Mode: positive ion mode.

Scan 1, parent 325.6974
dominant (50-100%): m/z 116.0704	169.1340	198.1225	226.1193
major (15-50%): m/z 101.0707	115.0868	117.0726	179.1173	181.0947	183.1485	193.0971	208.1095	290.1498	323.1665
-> Low-mass fragments fit 116.0704 C5H10NO2+, 115.0868 C5H11N2O+, 101.0707 C4H9N2O+. No confident formula. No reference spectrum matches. Retention time: 3.1 min.

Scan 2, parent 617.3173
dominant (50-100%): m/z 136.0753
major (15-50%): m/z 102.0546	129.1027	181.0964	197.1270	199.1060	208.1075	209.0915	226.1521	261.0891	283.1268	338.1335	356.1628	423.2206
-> Low-mass fragments fit 102.0546 C4H8NO2+. No confident formula. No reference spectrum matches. Retention time: 3.3 min.

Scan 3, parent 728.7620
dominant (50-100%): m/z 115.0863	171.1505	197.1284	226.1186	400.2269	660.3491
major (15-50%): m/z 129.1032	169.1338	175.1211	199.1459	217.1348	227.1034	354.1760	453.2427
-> Low-mass fragments fit 115.0863 C5H11N2O+. No confident formula. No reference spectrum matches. Retention time: 3.6 min.

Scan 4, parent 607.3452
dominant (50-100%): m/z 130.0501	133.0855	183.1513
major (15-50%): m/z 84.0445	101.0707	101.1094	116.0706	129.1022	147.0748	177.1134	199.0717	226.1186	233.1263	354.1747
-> Low-mass fragments fit 116.0706 C5H10NO2+, 101.0707 C4H9N2O+. No confident formula. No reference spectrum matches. Retention time: 3.4 min.

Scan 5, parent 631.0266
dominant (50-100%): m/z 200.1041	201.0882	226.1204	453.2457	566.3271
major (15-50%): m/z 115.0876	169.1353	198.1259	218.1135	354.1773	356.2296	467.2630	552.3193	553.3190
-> Low-mass fragments fit 169.1353 C9H17N2O+, 115.0876 C5H11N2O+. No confident formula. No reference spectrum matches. Retention time: 3.5 min.

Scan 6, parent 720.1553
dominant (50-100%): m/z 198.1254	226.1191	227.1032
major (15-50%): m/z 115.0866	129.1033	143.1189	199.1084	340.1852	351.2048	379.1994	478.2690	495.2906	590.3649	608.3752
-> Low-mass fragments fit 115.0866 C5H11N2O+. No confident formula. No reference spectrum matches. Retention time: 3.7 min.

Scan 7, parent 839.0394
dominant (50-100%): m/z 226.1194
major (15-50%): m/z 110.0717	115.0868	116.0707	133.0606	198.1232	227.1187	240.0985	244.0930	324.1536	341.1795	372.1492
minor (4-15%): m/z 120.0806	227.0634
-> Low-mass fragments fit 116.0707 C5H10NO2+, 115.0868 C5H11N2O+. No confident formula. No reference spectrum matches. Retention time: 3.3 min.

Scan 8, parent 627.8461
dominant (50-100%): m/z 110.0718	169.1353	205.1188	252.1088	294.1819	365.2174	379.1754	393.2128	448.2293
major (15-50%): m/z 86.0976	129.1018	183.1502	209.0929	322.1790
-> Low-mass fragments fit 169.1353 C9H17N2O+, 86.0976 C5H12N+. Possible markers: 86.0976 (leucine or isoleucine immonium). No confident formula. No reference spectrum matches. Retention time: 3.8 min.

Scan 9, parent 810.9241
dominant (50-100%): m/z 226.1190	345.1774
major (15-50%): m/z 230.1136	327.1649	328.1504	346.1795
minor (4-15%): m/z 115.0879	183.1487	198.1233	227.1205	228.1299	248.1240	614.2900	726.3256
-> Low-mass fragments fit 115.0879 C5H11N2O+. No confident formula. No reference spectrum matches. Retention time: 3.3 min.

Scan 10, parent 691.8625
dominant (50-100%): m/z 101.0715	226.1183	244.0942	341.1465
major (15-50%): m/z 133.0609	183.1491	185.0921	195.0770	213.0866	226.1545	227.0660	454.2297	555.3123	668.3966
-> Low-mass fragments fit 101.0715 C4H9N2O+. No confident formula. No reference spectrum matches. Retention time: 3.6 min.

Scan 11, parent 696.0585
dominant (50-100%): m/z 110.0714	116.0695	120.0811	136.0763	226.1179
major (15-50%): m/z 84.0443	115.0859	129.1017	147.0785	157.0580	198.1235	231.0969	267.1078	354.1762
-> Low-mass fragments fit 116.0695 C5H10NO2+, 115.0859 C5H11N2O+. No confident formula. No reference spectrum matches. Retention time: 3.2 min.

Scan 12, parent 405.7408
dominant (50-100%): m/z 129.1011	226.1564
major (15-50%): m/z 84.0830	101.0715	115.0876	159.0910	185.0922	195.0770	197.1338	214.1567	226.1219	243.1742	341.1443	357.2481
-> Low-mass fragments fit 115.0876 C5H11N2O+, 101.0715 C4H9N2O+. No confident formula. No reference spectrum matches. Retention time: 3.4 min.

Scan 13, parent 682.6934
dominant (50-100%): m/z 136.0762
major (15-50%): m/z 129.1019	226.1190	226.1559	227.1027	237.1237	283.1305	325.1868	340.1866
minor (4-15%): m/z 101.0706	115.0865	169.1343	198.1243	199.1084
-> Low-mass fragments fit 115.0865 C5H11N2O+, 101.0706 C4H9N2O+. No confident formula. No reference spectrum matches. Retention time: 3.4 min.

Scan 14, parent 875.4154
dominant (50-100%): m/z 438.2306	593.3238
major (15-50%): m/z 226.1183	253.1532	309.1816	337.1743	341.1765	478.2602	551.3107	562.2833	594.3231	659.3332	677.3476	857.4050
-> Precursor loses H2O to 857.4050, C12H20O10 to 551.3107. No confident formula. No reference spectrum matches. Retention time: 3.2 min.

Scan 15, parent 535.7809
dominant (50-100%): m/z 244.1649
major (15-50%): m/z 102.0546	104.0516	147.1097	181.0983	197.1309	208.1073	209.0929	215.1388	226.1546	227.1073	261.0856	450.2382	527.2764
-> Low-mass fragments fit 102.0546 C4H8NO2+. No confident formula. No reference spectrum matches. Retention time: 3.2 min.

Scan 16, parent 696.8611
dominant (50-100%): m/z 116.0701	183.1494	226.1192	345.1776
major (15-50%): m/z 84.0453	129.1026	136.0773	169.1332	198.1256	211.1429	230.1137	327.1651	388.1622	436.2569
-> Low-mass fragments fit 116.0701 C5H10NO2+, 84.0453 C4H6NO+. Possible markers: 84.0453 (glutamate or glutamine fragment). No confident formula. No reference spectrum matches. Retention time: 3.4 min.

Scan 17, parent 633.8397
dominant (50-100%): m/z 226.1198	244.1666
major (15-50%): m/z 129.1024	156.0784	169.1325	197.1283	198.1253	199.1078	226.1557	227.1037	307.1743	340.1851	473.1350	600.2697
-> No confident formula. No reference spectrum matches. Retention time: 3.4 min.

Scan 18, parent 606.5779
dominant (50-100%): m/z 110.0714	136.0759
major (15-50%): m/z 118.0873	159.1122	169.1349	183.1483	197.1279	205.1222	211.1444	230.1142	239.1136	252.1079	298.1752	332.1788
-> Low-mass fragments fit 118.0873 C5H12NO2+. No confident formula. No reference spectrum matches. Retention time: 3.7 min.

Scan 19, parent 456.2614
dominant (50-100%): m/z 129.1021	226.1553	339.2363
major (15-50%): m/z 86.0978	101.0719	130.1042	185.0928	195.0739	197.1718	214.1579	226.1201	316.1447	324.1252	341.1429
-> Low-mass fragments fit 101.0719 C4H9N2O+, 86.0978 C5H12N+. Possible markers: 86.0978 (leucine or isoleucine immonium). No confident formula. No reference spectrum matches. Retention time: 3.3 min.

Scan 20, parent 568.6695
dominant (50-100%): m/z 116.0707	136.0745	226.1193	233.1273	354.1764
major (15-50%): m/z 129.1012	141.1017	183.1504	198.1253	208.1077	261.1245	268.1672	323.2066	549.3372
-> Low-mass fragments fit 116.0707 C5H10NO2+. No confident formula. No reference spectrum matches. Retention time: 3.9 min.

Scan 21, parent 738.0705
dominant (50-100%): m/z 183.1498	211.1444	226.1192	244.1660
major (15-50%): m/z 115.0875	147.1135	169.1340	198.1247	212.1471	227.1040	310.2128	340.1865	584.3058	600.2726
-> Low-mass fragments fit 115.0875 C5H11N2O+. No confident formula. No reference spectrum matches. Retention time: 3.7 min.

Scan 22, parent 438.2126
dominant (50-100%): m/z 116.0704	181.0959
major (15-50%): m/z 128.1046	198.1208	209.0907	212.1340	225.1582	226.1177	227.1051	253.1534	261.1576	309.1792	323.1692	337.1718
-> Likely formula C20H33NO8 ([M+Na]+, ion C20H33NNaO8+). This ion alone may not settle the call. Retention time: 3.2 min.
Peak formulas, by exact mass: 116.0704 C5H10NO2+; 323.1692 C14H27O8+

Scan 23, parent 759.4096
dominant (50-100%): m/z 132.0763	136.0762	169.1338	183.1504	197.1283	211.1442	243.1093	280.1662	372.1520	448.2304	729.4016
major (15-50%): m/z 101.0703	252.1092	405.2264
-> Precursor loses CH2O to 729.4016. Low-mass fragments fit 101.0703 C4H9N2O+. No confident formula. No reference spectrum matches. Retention time: 3.9 min.

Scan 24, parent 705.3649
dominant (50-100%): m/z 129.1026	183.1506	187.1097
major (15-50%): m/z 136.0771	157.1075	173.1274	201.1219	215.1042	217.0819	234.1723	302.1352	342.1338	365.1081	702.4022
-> No confident formula. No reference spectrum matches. Retention time: 3.6 min.

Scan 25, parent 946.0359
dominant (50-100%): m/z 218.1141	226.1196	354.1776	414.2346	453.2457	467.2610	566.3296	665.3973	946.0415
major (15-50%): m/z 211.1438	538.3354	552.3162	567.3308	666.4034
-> No confident formula. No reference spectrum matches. Retention time: 3.5 min.

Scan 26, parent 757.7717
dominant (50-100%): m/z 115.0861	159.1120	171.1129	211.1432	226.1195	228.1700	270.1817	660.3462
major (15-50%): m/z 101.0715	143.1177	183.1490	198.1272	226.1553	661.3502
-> Low-mass fragments fit 115.0861 C5H11N2O+, 101.0715 C4H9N2O+. No confident formula. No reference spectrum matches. Retention time: 3.7 min.

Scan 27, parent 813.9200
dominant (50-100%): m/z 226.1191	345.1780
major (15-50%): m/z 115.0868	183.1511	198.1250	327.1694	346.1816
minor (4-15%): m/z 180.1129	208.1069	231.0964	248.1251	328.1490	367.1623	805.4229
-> Low-mass fragments fit 115.0868 C5H11N2O+. No confident formula. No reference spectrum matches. Retention time: 3.5 min.

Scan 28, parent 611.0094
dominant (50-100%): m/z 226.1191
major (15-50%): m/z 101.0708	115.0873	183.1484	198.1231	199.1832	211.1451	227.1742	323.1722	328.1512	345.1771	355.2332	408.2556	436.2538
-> Low-mass fragments fit 115.0873 C5H11N2O+, 101.0708 C4H9N2O+. No confident formula. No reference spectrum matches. Retention time: 3.9 min.

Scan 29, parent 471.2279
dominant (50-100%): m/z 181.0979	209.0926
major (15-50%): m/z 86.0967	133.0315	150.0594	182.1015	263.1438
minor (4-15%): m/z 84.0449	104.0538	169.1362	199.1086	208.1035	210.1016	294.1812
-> Low-mass fragments fit 86.0967 C5H12N+, 84.0449 C4H6NO+. Possible markers: 86.0967 (leucine or isoleucine immonium). No confident formula. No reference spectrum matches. Retention time: 3.5 min.

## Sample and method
Organism or sample type: Homo sapiens
Instrument: maXis
Sample metadata: method: RPLC positive mode, maXis impact HD; material: breast milk
Study: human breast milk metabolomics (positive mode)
